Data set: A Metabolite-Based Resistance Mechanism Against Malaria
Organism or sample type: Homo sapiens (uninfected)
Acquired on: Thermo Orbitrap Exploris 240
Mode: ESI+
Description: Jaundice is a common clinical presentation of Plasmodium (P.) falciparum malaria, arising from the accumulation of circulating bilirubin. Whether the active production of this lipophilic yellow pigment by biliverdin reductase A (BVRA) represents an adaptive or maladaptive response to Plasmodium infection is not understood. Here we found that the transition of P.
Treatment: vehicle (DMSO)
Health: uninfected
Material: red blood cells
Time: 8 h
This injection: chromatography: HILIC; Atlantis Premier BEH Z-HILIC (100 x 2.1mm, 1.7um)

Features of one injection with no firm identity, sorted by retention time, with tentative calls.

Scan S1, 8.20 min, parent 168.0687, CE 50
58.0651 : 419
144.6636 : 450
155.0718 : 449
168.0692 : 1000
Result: Ion formula C5H14NO3S+; adduct and structure open. This scan alone may not settle the call. The spectrum may be mixed.

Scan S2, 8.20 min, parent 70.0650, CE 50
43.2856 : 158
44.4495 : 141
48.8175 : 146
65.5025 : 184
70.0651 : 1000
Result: Ion formula C4H8N+; adduct and structure open. Possibly formed in the source.

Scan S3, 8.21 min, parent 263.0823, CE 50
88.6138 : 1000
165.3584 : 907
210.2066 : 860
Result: Ion formula probably C8H20KN2O3S+. Another ion of the same compound would help confirm this. Some main peaks are unassigned, so the spectrum may be mixed.

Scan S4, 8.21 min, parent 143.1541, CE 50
62.9332 : 97
63.2635 : 88
70.6764 : 93
72.0807 : 524 [C4H10N+ (loss of C4H9N)]
100.1120 : 1000 [C6H14N+ (loss of C2H5N)]
Result: Ion formula C8H19N2+; adduct and structure open.

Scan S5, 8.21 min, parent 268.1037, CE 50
59.9976 : 104
61.4710 : 97
89.9358 : 80
104.4116 : 81
136.0618 : 1000 [C5H6N5+]
136.3867 : 98
219.5538 : 82
Result: Ion formula probably C10H14N5O4+.
Candidates for C10H13N5O4 [M+H]+, with the chance of each: 2-(hydroxymethyl)-5-(2-imino-1H-purin-9-yl)oxolane-3,4-diol, N=c1nc2c(c[nH]1)ncn2C1OC(CO)C(O)C1O (0.16); 2-(6-aminopurin-9-yl)oxane-3,4,5-triol, Nc1ncnc2c1ncn2C1OCC(O)C(O)C1O (0.05); Adenosine, Nc1ncnc2c1ncn2C1OC(CO)C(O)C1O (0.05); something else (0.74)

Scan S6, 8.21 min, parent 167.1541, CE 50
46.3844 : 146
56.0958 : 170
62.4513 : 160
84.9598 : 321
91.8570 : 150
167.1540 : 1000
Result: Ion formula C10H19N2+; adduct and structure open. Another ion of the same compound would help confirm this.

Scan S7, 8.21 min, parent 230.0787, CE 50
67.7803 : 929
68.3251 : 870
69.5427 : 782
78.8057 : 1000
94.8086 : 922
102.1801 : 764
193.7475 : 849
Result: Ion formula C8H17KNO4+; adduct and structure open. Another ion of the same compound would help confirm this. Some main peaks are unassigned, so the spectrum may be mixed.

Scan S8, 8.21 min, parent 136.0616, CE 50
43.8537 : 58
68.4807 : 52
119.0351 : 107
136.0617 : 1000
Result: Ion formula C5H6N5+; adduct and structure open. This scan alone may not settle the call.

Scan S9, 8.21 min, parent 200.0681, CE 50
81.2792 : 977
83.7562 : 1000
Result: Ion formula C7H15KNO3+; adduct and structure open. Another ion of the same compound would help confirm this. Some main peaks are unassigned, so the spectrum may be mixed.

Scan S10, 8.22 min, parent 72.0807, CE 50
44.0494 : 103 [C2H6N+ (loss of C2H4)]
55.0541 : 371 [C4H7+ (loss of NH3)]
57.0575 : 89
70.0984 : 46
72.0808 : 1000 [precursor]
Result: Ion C4H10N+, likely [M+H]+ of C4H9N; structure open.
Candidates, with the chance of each: Pyrrolidine, C1CCNC1 as [M+H]+ (0.21); 1-amino-2-methylpropan-2-ol, CC(C)(O)CN as [M+H-H2O]+ (0.05); something else (0.74)

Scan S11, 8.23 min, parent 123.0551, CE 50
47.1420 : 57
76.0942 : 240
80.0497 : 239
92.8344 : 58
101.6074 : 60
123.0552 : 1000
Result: Ion formula C6H7N2O+; adduct and structure open. This scan alone may not settle the call. The spectrum may be mixed.

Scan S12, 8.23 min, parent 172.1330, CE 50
58.8207 : 506
67.0545 : 787 [C5H7+]
109.1016 : 749 [C8H13+ (loss of CH5NO2)]
126.1007 : 1000
Result: Ion formula C9H18NO2+; adduct and structure open.

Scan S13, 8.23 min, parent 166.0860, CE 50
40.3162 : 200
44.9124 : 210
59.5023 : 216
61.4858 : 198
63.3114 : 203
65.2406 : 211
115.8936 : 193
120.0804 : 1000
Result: Ion C9H12NO2+, likely [M+H]+ of C9H11NO2; structure open. Some main peaks are unassigned, so the spectrum may be mixed.

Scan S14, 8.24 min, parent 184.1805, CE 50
62.9603 : 340
72.0809 : 1000 [C4H10N+]
96.0814 : 485 [C6H10N+ (loss of C4H12N2)]
113.1078 : 858 [C6H13N2+ (loss of C4H9N)]
115.0682 : 428
Result: Ion C10H22N3+, likely [M+H]+ of C10H21N3; structure open.
Candidates for C10H21N3 [M+H]+, with the chance of each: N'-(3,4,5,6-tetrahydro-2H-azepin-7-yl)butane-1,4-diamine, NCCCCNC1=NCCCCC1 (0.10); something else (0.90)

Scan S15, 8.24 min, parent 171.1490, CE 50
46.0649 : 1000 [C2H8N+]
47.0447 : 201
55.0542 : 307 [C4H7+]
72.0444 : 746 [C3H6NO+ (loss of C6H13N)]
76.0790 : 209
89.0709 : 644 [C3H9N2O+ (loss of C6H10)]
105.0629 : 202
171.1499 : 513 [precursor]
Result: [M+H]+ of C9H18N2O, probably 3-Cyclohexyl-1,1-dimethylurea, CN(C)C(=O)NC1CCCCC1. Likely class: Organic carbonic acids and derivatives.
Candidates for C9H18N2O [M+H]+, with the chance of each: 3-Cyclohexyl-1,1-dimethylurea, CN(C)C(=O)NC1CCCCC1 (0.90); something else (0.10)

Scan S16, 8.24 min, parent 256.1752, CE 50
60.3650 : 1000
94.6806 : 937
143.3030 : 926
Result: Ion formula probably C10H26NO6+. Another ion of the same compound would help confirm this. Some main peaks are unassigned, so the spectrum may be mixed.

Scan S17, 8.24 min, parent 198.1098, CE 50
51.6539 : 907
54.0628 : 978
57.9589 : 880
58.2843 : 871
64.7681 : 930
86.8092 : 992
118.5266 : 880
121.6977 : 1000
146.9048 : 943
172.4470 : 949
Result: Ion formula C8H17NNaO3+; adduct and structure open. Another ion of the same compound would help confirm this. Some main peaks are unassigned, so the spectrum may be mixed. The spectrum may be mixed.

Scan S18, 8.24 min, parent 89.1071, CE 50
42.2551 : 269
42.7894 : 216
72.0809 : 1000 [C4H10N+ (loss of NH3)]
Result: Ion formula C4H13N2+; adduct and structure open. This scan alone may not settle the call.
Candidates for C4H12N2 [M+H]+, with the chance of each: Putrescine, NCCCCN (0.13); 1,1-Dimethylethylenediamine, CN(C)CCN (0.04); N-Ethylethylenediamine, CCNCCN (0.03); something else (0.80)

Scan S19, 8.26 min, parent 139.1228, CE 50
42.0338 : 47 [C2H4N+ (loss of C6H11N)]
70.0650 : 76 [C4H8N+ (loss of C4H7N)]
92.1101 : 111
97.0759 : 48 [C5H9N2+ (loss of C3H6)]
98.0965 : 105 [C6H12N+ (loss of C2H3N)]
111.0915 : 82 [C6H11N2+ (loss of C2H4)]
121.0394 : 37
139.1228 : 1000 [precursor]
Result: Ion formula C8H15N2+; adduct and structure open.
